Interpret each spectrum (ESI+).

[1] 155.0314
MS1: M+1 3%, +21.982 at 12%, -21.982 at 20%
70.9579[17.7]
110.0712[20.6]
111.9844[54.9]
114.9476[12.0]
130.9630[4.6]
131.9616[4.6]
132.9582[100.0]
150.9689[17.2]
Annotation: The ion is C5H8NaO4+. Another ion of the same compound would help confirm this. Some main peaks are unassigned, so the spectrum may be mixed. RT 47 s. CE 30.

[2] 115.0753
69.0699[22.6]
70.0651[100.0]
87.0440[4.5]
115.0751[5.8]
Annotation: Fragments with one fitting formula: 70.0651 C4H8N+, 69.0699 C5H9+. Commonly read as 70.0651 (proline immonium), though other structures fit. Formula: undetermined. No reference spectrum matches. The spectrum may be mixed. RT 79 s. CE 30.

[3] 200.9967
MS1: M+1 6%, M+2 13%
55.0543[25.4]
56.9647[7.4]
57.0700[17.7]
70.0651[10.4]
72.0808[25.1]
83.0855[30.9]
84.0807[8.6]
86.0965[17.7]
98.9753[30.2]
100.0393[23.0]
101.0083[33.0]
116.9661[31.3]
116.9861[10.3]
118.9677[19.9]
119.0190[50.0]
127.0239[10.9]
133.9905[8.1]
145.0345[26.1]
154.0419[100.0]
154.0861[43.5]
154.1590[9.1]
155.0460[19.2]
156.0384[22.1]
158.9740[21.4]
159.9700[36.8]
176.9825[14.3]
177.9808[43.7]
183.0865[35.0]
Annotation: Formula: undetermined. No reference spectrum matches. RT 87 s. CE 30.

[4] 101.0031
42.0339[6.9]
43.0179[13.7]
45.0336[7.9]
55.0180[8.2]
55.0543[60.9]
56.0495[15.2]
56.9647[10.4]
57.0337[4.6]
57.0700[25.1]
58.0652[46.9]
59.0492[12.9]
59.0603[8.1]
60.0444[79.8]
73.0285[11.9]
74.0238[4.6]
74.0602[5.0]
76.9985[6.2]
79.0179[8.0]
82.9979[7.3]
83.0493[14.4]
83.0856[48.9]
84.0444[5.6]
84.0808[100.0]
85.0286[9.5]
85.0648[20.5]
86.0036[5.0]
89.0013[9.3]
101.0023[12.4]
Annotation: Formula: undetermined. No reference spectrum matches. The spectrum may be mixed. RT 93 s. CE 30.

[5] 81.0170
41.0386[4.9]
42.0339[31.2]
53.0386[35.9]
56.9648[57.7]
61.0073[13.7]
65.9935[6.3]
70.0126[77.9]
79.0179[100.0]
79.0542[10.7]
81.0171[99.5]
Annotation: Fragments with one fitting formula: 42.0339 C2H4N+. Formula: undetermined. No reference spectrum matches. The spectrum may be mixed. RT 97 s. CE 30.

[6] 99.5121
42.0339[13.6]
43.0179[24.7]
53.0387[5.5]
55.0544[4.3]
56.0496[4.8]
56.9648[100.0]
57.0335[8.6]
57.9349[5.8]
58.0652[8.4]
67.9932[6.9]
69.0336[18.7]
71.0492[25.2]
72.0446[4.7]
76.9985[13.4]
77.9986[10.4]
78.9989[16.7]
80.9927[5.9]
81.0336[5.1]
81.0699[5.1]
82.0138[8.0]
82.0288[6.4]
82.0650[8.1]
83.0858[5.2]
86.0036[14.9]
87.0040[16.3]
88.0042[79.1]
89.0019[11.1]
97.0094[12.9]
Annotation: Formula: undetermined. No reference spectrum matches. The spectrum may be mixed. RT 133 s. CE 30.

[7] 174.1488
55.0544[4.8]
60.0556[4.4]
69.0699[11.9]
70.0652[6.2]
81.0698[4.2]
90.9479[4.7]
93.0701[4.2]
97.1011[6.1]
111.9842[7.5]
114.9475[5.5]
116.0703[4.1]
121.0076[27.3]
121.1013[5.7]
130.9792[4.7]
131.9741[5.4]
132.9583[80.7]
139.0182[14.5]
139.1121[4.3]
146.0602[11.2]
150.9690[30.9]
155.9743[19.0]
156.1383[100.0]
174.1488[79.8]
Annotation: Precursor loses H2O to 156.1383. Tentative composition C9H20NO2+. This spectrum alone may not be enough to confirm it. The spectrum may be mixed. RT 137 s. CE 30.

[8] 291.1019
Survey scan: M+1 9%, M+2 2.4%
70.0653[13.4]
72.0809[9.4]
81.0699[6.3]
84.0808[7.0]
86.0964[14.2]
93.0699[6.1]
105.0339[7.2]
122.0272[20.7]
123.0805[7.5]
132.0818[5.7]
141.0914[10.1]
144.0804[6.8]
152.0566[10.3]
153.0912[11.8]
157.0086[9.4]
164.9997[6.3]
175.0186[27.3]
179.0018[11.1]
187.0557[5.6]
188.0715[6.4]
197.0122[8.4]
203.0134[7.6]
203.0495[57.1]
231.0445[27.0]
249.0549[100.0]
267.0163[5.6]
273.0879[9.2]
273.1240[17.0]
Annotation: Precursor loses C3H6 to 249.0549. Fragments with one fitting formula: 153.0912 C9H13O2+, 141.0914 C8H13O2+, 86.0964 C5H12N+, 72.0809 C4H10N+, 70.0653 C4H8N+. Formula: undetermined. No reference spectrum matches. RT 142 s. CE 30.

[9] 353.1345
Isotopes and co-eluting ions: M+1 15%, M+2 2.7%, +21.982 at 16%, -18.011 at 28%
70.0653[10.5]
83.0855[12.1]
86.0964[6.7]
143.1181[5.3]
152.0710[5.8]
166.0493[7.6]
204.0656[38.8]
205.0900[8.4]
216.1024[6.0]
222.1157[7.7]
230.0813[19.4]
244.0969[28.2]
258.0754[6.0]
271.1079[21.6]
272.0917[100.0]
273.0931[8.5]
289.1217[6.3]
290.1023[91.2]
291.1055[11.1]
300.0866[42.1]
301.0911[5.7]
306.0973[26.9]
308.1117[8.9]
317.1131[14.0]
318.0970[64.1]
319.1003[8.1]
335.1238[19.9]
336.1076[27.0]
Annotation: Precursor loses NH3 to 336.1076, H2O to 335.1238, H2O + NH3 to 318.0970, 2 H2O to 317.1131. Fragment formulas: 290.1023 C15H16NO5+, 272.0917 C15H14NO4+. Tentative composition C16H21N2O7+. Estimated probability 0.59. RT 144 s. CE 30.

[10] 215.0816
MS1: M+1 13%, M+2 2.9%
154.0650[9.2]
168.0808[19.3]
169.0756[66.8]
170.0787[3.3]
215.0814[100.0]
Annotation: Precursor loses CH2O2 to 169.0756. Assigned ions: 169.0756 C11H9N2+, 154.0650 C11H8N+. Likely formula C12H10N2O2 ([M+H]+, ion C12H11N2O2+). Estimated probability 0.89. RT 149 s. CE 30.
Structure candidates for C12H10N2O2 [M+H]+, most likely first: 0.49 4,9-dihydro-3H-pyrido[3,4-b]indole-3-carboxylic acid, O=C(O)C1Cc2c([nH]c3ccccc23)C=N1; 0.51 not listed

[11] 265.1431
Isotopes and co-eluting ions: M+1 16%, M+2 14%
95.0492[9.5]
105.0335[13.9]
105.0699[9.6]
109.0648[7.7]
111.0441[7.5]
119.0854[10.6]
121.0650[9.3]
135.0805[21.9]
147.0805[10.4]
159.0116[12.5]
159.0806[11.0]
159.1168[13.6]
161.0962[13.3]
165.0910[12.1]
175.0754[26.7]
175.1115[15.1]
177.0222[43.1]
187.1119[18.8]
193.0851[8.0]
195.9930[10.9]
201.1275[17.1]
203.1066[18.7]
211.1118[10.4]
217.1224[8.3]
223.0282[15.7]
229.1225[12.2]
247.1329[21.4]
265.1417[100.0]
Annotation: Precursor loses H2O to 247.1329, 2 H2O to 229.1225, CH2O2 + H2O to 201.1275, C6H10O4 to 119.0854. Fragments with one fitting formula: 159.1168 C12H15+, 135.0805 C9H11O+, 119.0854 C9H11+, 105.0699 C8H9+, 95.0492 C6H7O+. Formula: undetermined. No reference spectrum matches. RT 166 s. CE 30.

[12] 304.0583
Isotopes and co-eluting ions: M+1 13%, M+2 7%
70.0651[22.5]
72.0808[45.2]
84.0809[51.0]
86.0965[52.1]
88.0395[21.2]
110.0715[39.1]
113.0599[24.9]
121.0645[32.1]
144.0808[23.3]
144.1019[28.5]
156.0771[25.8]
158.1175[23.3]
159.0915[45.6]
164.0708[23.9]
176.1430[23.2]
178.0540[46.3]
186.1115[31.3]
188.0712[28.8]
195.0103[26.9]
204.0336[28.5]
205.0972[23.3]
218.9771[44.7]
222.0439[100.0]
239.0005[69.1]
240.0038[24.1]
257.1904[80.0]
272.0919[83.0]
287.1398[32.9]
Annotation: Tentative composition C13H15KNO5+. Another ion of the same compound would help confirm this. RT 171 s. CE 30.

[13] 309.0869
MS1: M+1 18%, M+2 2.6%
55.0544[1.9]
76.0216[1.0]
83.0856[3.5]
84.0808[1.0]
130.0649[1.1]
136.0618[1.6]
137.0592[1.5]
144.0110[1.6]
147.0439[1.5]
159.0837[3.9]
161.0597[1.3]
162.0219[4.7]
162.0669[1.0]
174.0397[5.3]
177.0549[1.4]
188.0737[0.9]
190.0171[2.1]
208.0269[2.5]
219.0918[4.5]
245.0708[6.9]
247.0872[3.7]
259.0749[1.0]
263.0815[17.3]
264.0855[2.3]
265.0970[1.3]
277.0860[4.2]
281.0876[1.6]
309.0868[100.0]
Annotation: Precursor loses CH2O2 to 263.0815, CH2O2 + H2O to 245.0708. Tentative composition C17H13N2O4+. Estimated probability 0.84. RT 178 s. CE 30.
Structure candidates for C17H12N2O4 [M+H]+, most likely first: 0.46 Flazin, O=C(O)c1cc2c([nH]c3ccccc32)c(-c2ccc(CO)o2)n1; 0.05 O=C(O)CN1C(=O)c2ccccc2N2C(=O)c3ccccc3C12; 0.49 not listed

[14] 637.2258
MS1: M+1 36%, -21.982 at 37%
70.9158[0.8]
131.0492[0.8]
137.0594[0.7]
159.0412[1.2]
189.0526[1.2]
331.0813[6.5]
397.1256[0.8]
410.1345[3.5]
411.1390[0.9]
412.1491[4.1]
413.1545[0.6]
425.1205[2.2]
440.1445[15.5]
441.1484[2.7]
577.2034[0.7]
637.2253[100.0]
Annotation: Tentative composition C32H38NaO12+. Estimated probability 0.55. RT 194 s. CE 30.
Structure candidates for C32H38O12 [M+Na]+, most likely first: 0.08 buddlenol C, COc1cc(C(O)C(CO)Oc2c(OC)cc(C3OCC4C(c5cc(OC)c(O)c(OC)c5)OCC34)cc2OC)ccc1O; 0.06 COc1cc(C(O)C(CO)Oc2c(OC)cc(C3OC(c4cc(OC)c(O)c(OC)c4)C4COCC34)cc2OC)ccc1O; 0.06 COc1ccc(C(O)C(CO)Oc2c(OC)cc(C3OCC4C(c5cc(OC)c(O)c(OC)c5)OCC34)cc2OC)cc1O; 0.03 COc1cc(C2OCC3C(c4cc(OC)c(OC(CO)C(O)c5cccc(O)c5OC)c(OC)c4)OCC23)cc(OC)c1O; 0.03 COc1cc(C(O)C(OC)Oc2c(OC)cc(C3OCC4C(c5cc(OC)c(O)c(OC)c5)OCC34)cc2OC)ccc1O; 0.74 not listed

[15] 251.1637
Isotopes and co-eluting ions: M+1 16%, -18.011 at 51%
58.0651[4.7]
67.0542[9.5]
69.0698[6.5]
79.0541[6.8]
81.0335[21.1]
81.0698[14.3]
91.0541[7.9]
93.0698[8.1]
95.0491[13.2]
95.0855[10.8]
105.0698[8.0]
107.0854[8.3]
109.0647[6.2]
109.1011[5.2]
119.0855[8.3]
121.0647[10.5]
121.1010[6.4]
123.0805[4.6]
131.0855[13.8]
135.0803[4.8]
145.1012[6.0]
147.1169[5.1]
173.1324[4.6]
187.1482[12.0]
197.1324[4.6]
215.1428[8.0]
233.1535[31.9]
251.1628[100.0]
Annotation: Precursor loses H2O to 233.1535, 2 H2O to 215.1428, 3 H2O to 197.1324, CH2O2 + H2O to 187.1482. Fragments with one fitting formula: 131.0855 C10H11+, 95.0855 C7H11+, 95.0491 C6H7O+, 81.0698 C6H9+, 81.0335 C5H5O+. Formula: undetermined. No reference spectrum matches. RT 200 s. CE 30.

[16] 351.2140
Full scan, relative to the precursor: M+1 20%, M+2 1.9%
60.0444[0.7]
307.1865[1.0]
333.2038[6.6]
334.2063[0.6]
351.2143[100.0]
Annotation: Precursor loses H2O to 333.2038. Tentative composition C18H32NaO5+. Estimated probability 0.75. RT 214 s. CE 30.

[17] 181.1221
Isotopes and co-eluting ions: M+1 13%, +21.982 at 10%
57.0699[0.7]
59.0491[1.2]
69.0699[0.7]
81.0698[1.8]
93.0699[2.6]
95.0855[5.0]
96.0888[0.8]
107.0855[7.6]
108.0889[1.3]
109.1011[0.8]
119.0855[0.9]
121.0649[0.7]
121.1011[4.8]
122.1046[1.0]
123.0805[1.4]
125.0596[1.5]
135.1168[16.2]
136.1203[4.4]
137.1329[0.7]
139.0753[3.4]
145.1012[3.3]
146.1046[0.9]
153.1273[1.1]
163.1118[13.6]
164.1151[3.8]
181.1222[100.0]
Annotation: Precursor loses H2O to 163.1118, C3H6 to 139.0753, CH2O2 to 135.1168, C2H4O2 to 121.1011. Likely Dihydroactinidiolide, CC1(C)CCCC2(C)OC(=O)C=C12 (C11H16O2, [M+H]+). Estimated probability 0.82. RT 220 s. CE 30.
Structure candidates for C11H16O2 [M+H]+, most likely first: 0.82 Dihydroactinidiolide, CC1(C)CCCC2(C)OC(=O)C=C12; 0.18 not listed

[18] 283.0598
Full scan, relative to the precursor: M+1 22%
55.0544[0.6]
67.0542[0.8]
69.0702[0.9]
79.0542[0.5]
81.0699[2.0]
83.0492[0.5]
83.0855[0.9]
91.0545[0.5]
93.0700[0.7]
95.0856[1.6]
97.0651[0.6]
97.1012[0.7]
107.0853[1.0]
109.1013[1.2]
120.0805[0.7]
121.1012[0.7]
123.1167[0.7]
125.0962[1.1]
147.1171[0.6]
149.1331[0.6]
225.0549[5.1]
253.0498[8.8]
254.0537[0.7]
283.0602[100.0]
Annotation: Precursor loses CH2O to 253.0498. Tentatively Pseudobaptigenin, O=c1c(-c2ccc3c(c2)OCO3)coc2cc(O)ccc12 or a related isomer (C16H10O5, [M+H]+). Class: Isoflavonoids. Estimated probability 0.55. RT 223 s. CE 30.
Structure candidates for C16H10O5 [M+H]+, most likely first: 0.33 Pseudobaptigenin, O=c1c(-c2ccc3c(c2)OCO3)coc2cc(O)ccc12; 0.07 2-(1,3-benzodioxol-5-yl)-3-hydroxychromen-4-one, O=c1c(O)c(-c2ccc3c(c2)OCO3)oc2ccccc12; 0.06 Dehydromaackiain, Oc1ccc2c(c1)OCc1c-2oc2cc3c(cc12)OCO3; 0.04 3-(benzo[d][1,3]dioxol-5-yl)-7-hydroxy-2H-chromen-2-one, O=c1oc2cc(O)ccc2cc1-c1ccc2c(c1)OCO2; 0.03 3-(1,3-benzodioxol-5-yl)-6-hydroxychromen-2-one, O=c1oc2ccc(O)cc2cc1-c1ccc2c(c1)OCO2; 0.47 not listed

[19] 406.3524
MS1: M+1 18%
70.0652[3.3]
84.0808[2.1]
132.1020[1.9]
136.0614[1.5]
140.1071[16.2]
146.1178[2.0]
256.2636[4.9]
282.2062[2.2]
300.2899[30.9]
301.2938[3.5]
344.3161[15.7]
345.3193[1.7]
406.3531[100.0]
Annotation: [M+H]+ of C22H47NO5; probably CCCCCCCCCCCCN(CCOCCO)CCOCCOCCO or a near isomer. Estimated probability 0.71. RT 223 s. CE 30.
Structure candidates for C22H47NO5 [M+H]+, most likely first: 0.71 CCCCCCCCCCCCN(CCOCCO)CCOCCOCCO; 0.29 not listed

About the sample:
Organism or sample type: Medicago sativa (alfalfa silage)
Acquired on: Thermo Orbitrap Exploris 120
Treatment: no inoculation (water spray control)
Method: positive mode
Material: alfalfa silage
This injection: chromatography: Reversed phase; Phenomenex Kinetex HILIC (50 x 2.1 mm, 2.6 μm); factor: No inoculation; sample source: CK Silage
Project: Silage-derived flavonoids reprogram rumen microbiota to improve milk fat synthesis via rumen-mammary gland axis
